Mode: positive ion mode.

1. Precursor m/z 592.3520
vs (over 50%): 117.0537 [C5H9O3+] | s (15 to 50%): 89.0589 [C4H9O2+ from *CCOCCO],133.0850 [C6H13O3+ from *CCOCCOCCO] | m (4 to 15%): 59.0486 [C3H7O+],87.0432 [C4H7O2+],161.0798 [C7H13O4+],177.1107 [C8H17O4+ from *CCOCCOCCOCCO] | w (up to 4%): 131.0697
-> Likely COC(=O)COCCOCCOCCOCCOCCOCCOCCOCCOCCOCCOCCO (C25H50O14, [M+NH4]+). Class: Carboxylic acids and derivatives. Observed at 4.6 min.
Possible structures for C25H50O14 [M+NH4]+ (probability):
- COC(=O)COCCOCCOCCOCCOCCOCCOCCOCCOCCOCCOCCO, p=0.74
- other, p=0.26

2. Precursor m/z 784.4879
vs (over 50%): 89.0590 [C4H9O2+ from *CCOCCO],133.0851 [C6H13O3+ from *CCOCCOCCO] | s (15 to 50%): 87.0434 [C4H7O2+] | m (4 to 15%): 107.0697 [C4H11O3+ from *OCCOCCO],131.0697 [C6H11O3+],175.0956 [C8H15O4+],177.1113 [C8H17O4+ from *CCOCCOCCOCCO] | w (up to 4%): 117.0904,130.0855
-> Likely HO-PEG17-OH, OCCOCCOCCOCCOCCOCCOCCOCCOCCOCCOCCOCCOCCOCCOCCOCCOCCO (C34H70O18, [M+NH4]+). Observed at 4.6 min.
Possible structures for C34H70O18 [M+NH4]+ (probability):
- HO-PEG17-OH, OCCOCCOCCOCCOCCOCCOCCOCCOCCOCCOCCOCCOCCOCCOCCOCCOCCO, p=0.87
- other, p=0.13

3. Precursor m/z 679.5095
vs (over 50%): 679.5068 [precursor] | s (15 to 50%): 209.1635 [C12H21N2O+],322.2465 [C18H32N3O2+],323.2506,435.3292 [C24H43N4O3+] | m (4 to 15%): 210.1664,436.3333,549.4189,662.5006,663.5028
-> Tentative composition C36H67N6O6+. A better scan would help confirm this. Observed at 4.7 min.

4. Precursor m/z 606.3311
vs (over 50%): 103.0382 [C4H7O3+],117.0538 [C5H9O3+ from *CCOCC(=O)OC] | m (4 to 15%): 59.0486 [C3H7O+],87.0434 [C4H7O2+],89.0589 [C4H9O2+],133.0851 [C6H13O3+],147.0643 [C6H11O4+],161.0798 [C7H13O4+ from *CCOCCOCC(=O)OC] | w (up to 4%): 103.0745,131.0695
-> Likely COC(=O)COCCOCCOCCOCCOCCOCCOCCOCCOCCOCCOCC(=O)O (C25H48O15, [M+NH4]+). Class: Carboxylic acids and derivatives. Observed at 4.7 min.
Possible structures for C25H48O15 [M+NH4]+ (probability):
- COC(=O)COCCOCCOCCOCCOCCOCCOCCOCCOCCOCCOCC(=O)O, p=0.71
- other, p=0.29

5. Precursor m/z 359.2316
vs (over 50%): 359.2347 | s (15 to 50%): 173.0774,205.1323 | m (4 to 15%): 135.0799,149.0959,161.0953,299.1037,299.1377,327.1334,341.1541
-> Tentative composition C21H31N2O3+. Observed at 4.7 min.

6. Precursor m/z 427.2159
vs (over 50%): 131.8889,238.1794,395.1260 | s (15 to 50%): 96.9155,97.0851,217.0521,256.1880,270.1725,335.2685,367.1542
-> Tentative composition C18H35O11+. A better scan would help confirm this. Observed at 4.7 min.

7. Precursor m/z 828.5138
vs (over 50%): 89.0589 [C4H9O2+ from *CCOCCO],133.0850 [C6H13O3+ from *CCOCCOCCO] | s (15 to 50%): 87.0433 [C4H7O2+] | m (4 to 15%): 107.0692 [C4H11O3+ from *OCCOCCO],131.0693 [C6H11O3+],177.1108 [C8H17O4+ from *CCOCCOCCOCCO] | w (up to 4%): 117.0906,175.0956
-> Likely OCCOCCOCCOCCOCCOCCOCCOCCOCCOCCOCCOCCOCCOCCOCCOCCOCCOCCO (C36H74O19, [M+NH4]+). Class: Organooxygen compounds. Observed at 4.8 min.
Possible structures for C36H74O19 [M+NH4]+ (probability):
- OCCOCCOCCOCCOCCOCCOCCOCCOCCOCCOCCOCCOCCOCCOCCOCCOCCOCCO, p=0.70
- other, p=0.30

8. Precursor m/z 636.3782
vs (over 50%): 117.0537 [C5H9O3+] | s (15 to 50%): 89.0589 [C4H9O2+ from *CCOCCO],133.0851 [C6H13O3+ from *CCOCCOCCO] | m (4 to 15%): 59.0486 [C3H7O+],161.0798 [C7H13O4+],177.1111 [C8H17O4+ from *CCOCCOCCOCCO] | w (up to 4%): 87.0433,107.0693,131.0692
-> Likely COC(=O)COCCOCCOCCOCCOCCOCCOCCOCCOCCOCCOCCOCCO (C27H54O15, [M+NH4]+). Observed at 4.8 min.
Possible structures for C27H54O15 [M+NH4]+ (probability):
- COC(=O)COCCOCCOCCOCCOCCOCCOCCOCCOCCOCCOCCOCCO, p=0.74
- O=C(O)CCOCCOCCOCCOCCOCCOCCOCCOCCOCCOCCOCCOCCO, p=0.06
- other, p=0.20

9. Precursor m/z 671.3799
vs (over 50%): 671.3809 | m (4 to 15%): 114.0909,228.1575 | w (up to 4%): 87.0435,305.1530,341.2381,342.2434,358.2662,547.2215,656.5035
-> Ion formula C29H60NaO15+; adduct and structure open. Another ion of the same compound would help confirm this. Observed at 4.8 min.

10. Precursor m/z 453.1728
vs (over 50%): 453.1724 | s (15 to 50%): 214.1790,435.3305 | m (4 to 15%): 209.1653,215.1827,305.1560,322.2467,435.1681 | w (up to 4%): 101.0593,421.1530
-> Tentative composition C22H29O10+. A better scan would help confirm this. Observed at 4.8 min.

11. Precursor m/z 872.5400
vs (over 50%): 89.0590 [C4H9O2+ from *CCOCCO],133.0851 [C6H13O3+ from *CCOCCOCCO] | s (15 to 50%): 87.0434 [C4H7O2+],177.1112 [C8H17O4+ from *CCOCCOCCOCCO] | m (4 to 15%): 107.0697 [C4H11O3+ from *OCCOCCO],131.0695 [C6H11O3+],175.0946 [C8H15O4+] | w (up to 4%): 113.0591,117.0902,130.0856
-> Likely OCCOCCOCCOCCOCCOCCOCCOCCOCCOCCOCCOCCOCCOCCOCCOCCOCCOCCOCCO (C38H78O20, [M+NH4]+). Class: Organooxygen compounds. Observed at 4.8 min.
Possible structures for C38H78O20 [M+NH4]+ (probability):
- OCCOCCOCCOCCOCCOCCOCCOCCOCCOCCOCCOCCOCCOCCOCCOCCOCCOCCOCCO, p=0.73
- other, p=0.27

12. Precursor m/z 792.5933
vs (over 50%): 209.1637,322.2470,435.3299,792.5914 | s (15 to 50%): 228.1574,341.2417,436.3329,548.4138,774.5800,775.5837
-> Precursor loses H2O to 774.5800. Observed at 4.9 min.

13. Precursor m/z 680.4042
vs (over 50%): 117.0537 [C5H9O3+] | s (15 to 50%): 89.0589 [C4H9O2+],133.0850 [C6H13O3+] | m (4 to 15%): 59.0486 [C3H7O+],87.0433 [C4H7O2+],161.0799 [C7H13O4+],177.1109 [C8H17O4+]
-> Tentatively COC(=O)COCCOCCOCCOCCOCCOCCOCCOCCOCCOCCOCCOCCOCCO (C29H58O16, [M+NH4]+). Observed at 4.9 min.
Possible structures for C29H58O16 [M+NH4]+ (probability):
- COC(=O)COCCOCCOCCOCCOCCOCCOCCOCCOCCOCCOCCOCCOCCO, p=0.69
- O=C(O)CCOCCOCCOCCOCCOCCOCCOCCOCCOCCOCCOCCOCCOCCO, p=0.03
- other, p=0.28

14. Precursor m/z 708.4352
vs (over 50%): 117.0539 [C5H9O3+] | s (15 to 50%): 89.0590 [C4H9O2+],133.0852 [C6H13O3+] | m (4 to 15%): 59.0486 [C3H7O+],87.0433 [C4H7O2+],161.0800 [C7H13O4+],177.1116 [C8H17O4+] | w (up to 4%): 118.0571,131.0696,203.1784
-> Ion C31H66NO16+, likely [M+NH4]+ of C31H62O16; structure open. Observed at 4.9 min.
Possible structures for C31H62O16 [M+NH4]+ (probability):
- CCOCCOCCOCCOCCOCCOCCOCCOCCOCCOCCOCCOCCOCCOCC(=O)OC (in silico), p=0.07
- CCOC(=O)CCOCCOCCOCCOCCOCCOCCOCCOCCOCCOCCOCCOCCOCCO (in silico), p=0.06
- OCCOCCOCCOCCOCCOCCOCCOCCOCCOCCOCCOCCOCCOCCOCC1CO1, p=0.03
- other, p=0.84

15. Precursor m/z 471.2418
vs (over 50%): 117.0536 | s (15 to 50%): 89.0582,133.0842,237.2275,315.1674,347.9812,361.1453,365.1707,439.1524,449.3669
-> Likely O=C(O)CCOCCOCCOCCOCCOCCOCCOCCOCCC(=O)O (C20H38O12, [M+H]+). Observed at 4.9 min.

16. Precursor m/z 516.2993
vs (over 50%): 117.0537 [C5H9O3+] | m (4 to 15%): 161.0799 [C7H13O4+],484.1729 | w (up to 4%): 76.0543,114.0896,197.0904,266.1483,368.8222,384.0426,501.8916
-> Ion C22H46NO12+, likely [M+NH4]+ of C22H42O12; structure open. A better scan would help confirm this. Observed at 4.9 min.

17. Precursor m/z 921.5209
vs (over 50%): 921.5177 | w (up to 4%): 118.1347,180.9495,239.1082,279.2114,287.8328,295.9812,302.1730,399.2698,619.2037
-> Tentative composition C40H82NaO21+. A better scan would help confirm this. Observed at 4.9 min.

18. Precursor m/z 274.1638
vs (over 50%): 210.1111 [C11H16NO3+],228.1216 [C11H18NO4+],242.1372 [C12H20NO4+] | s (15 to 50%): 96.0800 [C6H10N+],114.0905 [C6H12NO+],129.0537 [C6H9O3+],129.0901 [C7H13O2+],146.1166 [C7H16NO2+],182.1164 [C10H16NO2+] | m (4 to 15%): 101.0588 [C5H9O2+]
-> Tentatively 6-[(6-methoxy-6-oxohexyl)amino]-6-oxohexanoic acid, COC(=O)CCCCCNC(=O)CCCCC(=O)O or a related isomer (C13H23NO5, [M+H]+). Observed at 5.0 min.
Possible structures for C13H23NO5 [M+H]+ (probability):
- COC(=O)CCCCCNC(=O)CCCC(=O)OC (in silico), p=0.11
- 6-[(6-methoxy-6-oxohexyl)amino]-6-oxohexanoic acid, COC(=O)CCCCCNC(=O)CCCCC(=O)O, p=0.04
- other, p=0.85

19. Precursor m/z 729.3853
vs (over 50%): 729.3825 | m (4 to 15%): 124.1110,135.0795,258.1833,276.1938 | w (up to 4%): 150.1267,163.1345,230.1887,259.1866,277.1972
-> Tentative composition C31H62NaO17+. A better scan would help confirm this. Observed at 5.0 min.

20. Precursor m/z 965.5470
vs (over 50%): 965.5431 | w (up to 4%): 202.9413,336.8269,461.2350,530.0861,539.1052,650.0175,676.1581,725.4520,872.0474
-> Ion formula C42H86NaO22+; adduct and structure open. Another ion of the same compound would help confirm this. Observed at 5.0 min.

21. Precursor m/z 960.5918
vs (over 50%): 89.0589 [C4H9O2+ from *CCOCCO],133.0851 [C6H13O3+ from *CCOCCOCCO] | s (15 to 50%): 87.0433 [C4H7O2+],177.1108 [C8H17O4+ from *CCOCCOCCOCCO] | m (4 to 15%): 107.0693 [C4H11O3+ from *OCCOCCO],117.0899 [C6H13O2+],131.0694 [C6H11O3+],175.0955 [C8H15O4+] | w (up to 4%): 113.0585,130.0859
-> Likely OCCOCCOCCOCCOCCOCCOCCOCCOCCOCCOCCOCCOCCOCCOCCOCCOCCOCCOCCOCCOCCO (C42H86O22, [M+NH4]+). Observed at 5.0 min.
Possible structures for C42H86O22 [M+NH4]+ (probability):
- OCCOCCOCCOCCOCCOCCOCCOCCOCCOCCOCCOCCOCCOCCOCCOCCOCCOCCOCCOCCOCCO, p=0.76
- other, p=0.24

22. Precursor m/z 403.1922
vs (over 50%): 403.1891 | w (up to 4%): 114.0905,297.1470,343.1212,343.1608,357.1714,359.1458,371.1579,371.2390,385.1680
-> Tentative composition C17H32NaO9+. A better scan would help confirm this. Observed at 5.1 min.

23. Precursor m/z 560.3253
vs (over 50%): 117.0538 [C5H9O3+] | m (4 to 15%): 59.0492 [C3H7O+],161.0800 [C7H13O4+] | w (up to 4%): 89.0594,115.1122,115.1198,322.9588,339.1926,502.1234,553.7713
-> Ion C24H50NO13+, likely [M+NH4]+ of C24H46O13; structure open. A better scan would help confirm this. Observed at 5.1 min.
Possible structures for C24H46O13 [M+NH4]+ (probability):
- CCOC(=O)CCOCCOCCOCCOCCOCCOCCOCCOCCOCC(=O)OC, p=0.09
- COC(=O)CCCOCCOCCOCCOCCOCCOCCOCCOCCOCC(=O)OC (in silico), p=0.04
- COC(=O)COCCOCCOCCOCCOCCOCCOCCOCCOCCOCC(C)=O (in silico), p=0.03
- other, p=0.84

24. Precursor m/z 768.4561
vs (over 50%): 117.0537 [C5H9O3+] | s (15 to 50%): 89.0588 [C4H9O2+],133.0849 [C6H13O3+] | m (4 to 15%): 59.0487 [C3H7O+],87.0433 [C4H7O2+],161.0790 [C7H13O4+],177.1112 [C8H17O4+]
-> Tentatively COC(=O)COCCOCCOCCOCCOCCOCCOCCOCCOCCOCCOCCOCCOCCOCCOCCO (C33H66O18, [M+NH4]+). Observed at 5.1 min.
Possible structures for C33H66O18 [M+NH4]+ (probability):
- COC(=O)COCCOCCOCCOCCOCCOCCOCCOCCOCCOCCOCCOCCOCCOCCOCCO, p=0.52
- O=C(O)CCOCCOCCOCCOCCOCCOCCOCCOCCOCCOCCOCCOCCOCCOCCOCCO, p=0.09
- other, p=0.39

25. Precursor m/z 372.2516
vs (over 50%): 372.2508 [precursor] | w (up to 4%): 164.1059 [C10H14NO+],190.1221 [C12H16NO+],284.1997 [C19H26NO+],354.2400 [C23H32NO2+]
-> Ion C23H34NO3+, likely [M+H]+ of C23H33NO3; structure open. Observed at 5.2 min.

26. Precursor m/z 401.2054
vs (over 50%): 234.1111 [C13H16NO3+],401.2049 [precursor] | s (15 to 50%): 235.1144 | m (4 to 15%): 74.0594 [C3H8NO+],135.0796 [C9H11O+],161.0951 [C11H13O+],173.0951 [C12H13O+] | w (up to 4%): 174.0986,208.1320
-> Ion C22H29N2O5+, likely [M+H]+ of C22H28N2O5; structure open. Observed at 5.2 min.
Possible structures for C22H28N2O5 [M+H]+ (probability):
- CC(Cc1ccc(OCC2CNC(=O)O2)cc1)NCC(O)COc1ccccc1 (in silico), p=0.20
- other, p=0.80

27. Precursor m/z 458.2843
vs (over 50%): 114.0904 [C6H12NO+] | s (15 to 50%): 242.1733 [C13H24NO3+],259.1999 [C13H27N2O3+] | m (4 to 15%): 146.1165 [C7H16NO2+],168.0644 [C8H10NO3+],241.1895 [C13H25N2O2+],312.1894 [C15H26N3O4+] | w (up to 4%): 129.0903,228.1589,313.1722
-> Tentative composition C22H40N3O7+. Observed at 5.2 min.

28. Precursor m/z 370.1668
vs (over 50%): 84.0436 [C4H6NO+],128.0519 [C6H10NS+] | s (15 to 50%): 127.0744 [C7H11O2+],184.0778 [C9H14NOS+] | m (4 to 15%): 67.0535 [C5H7+],94.0643 [C6H8N+],109.0639 [C7H9O+],118.0312 [C4H8NOS+],254.1193 [C13H20NO2S+],310.1464
-> Ion C18H28NO5S+, likely [M+H]+ of C18H27NO5S; structure open. Observed at 5.3 min.

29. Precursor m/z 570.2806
vs (over 50%): 472.3029 [C28H42NO5+] | s (15 to 50%): 110.0956 [C7H12N+] | m (4 to 15%): 570.2793 [precursor] | w (up to 4%): 89.0591,133.0851,184.0723
-> Tentatively the lipid LPS 22:6 (C28H44NO9P, [M+H]+). The call may need more than this one scan. Observed at 5.3 min.

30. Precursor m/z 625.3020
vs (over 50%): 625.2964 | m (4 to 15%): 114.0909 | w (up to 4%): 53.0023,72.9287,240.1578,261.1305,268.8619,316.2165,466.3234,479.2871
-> Ion formula C26H50NaO15+; adduct and structure open. Another ion of the same compound would help confirm this. Observed at 5.4 min.

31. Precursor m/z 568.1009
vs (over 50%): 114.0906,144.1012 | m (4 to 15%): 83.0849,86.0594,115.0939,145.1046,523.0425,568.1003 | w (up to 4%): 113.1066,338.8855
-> Low-mass fragments fit 144.1012 C7H14NO2+, 114.0906 C6H12NO+, 86.0594 C4H8NO+, 83.0849 C6H11+. Observed at 5.5 min.

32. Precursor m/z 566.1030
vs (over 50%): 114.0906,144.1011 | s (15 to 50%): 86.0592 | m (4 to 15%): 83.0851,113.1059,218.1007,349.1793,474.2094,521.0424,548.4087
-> Low-mass fragments fit 144.1011 C7H14NO2+, 114.0906 C6H12NO+, 86.0592 C4H8NO+, 83.0851 C6H11+. Observed at 5.5 min.

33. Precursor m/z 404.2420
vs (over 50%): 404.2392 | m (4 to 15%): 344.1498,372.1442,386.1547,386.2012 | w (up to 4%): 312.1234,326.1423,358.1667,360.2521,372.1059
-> Precursor loses CO2 to 360.2521. Observed at 5.5 min.

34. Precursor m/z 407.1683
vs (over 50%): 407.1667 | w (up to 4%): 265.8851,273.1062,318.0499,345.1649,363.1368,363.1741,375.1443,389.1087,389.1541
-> Ion formula C21H27O8+; adduct and structure open. A better scan would help confirm this. Observed at 5.6 min.

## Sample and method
Source given for the study: environmental samples
Instrument: LTQ Orbitrap Elite
Study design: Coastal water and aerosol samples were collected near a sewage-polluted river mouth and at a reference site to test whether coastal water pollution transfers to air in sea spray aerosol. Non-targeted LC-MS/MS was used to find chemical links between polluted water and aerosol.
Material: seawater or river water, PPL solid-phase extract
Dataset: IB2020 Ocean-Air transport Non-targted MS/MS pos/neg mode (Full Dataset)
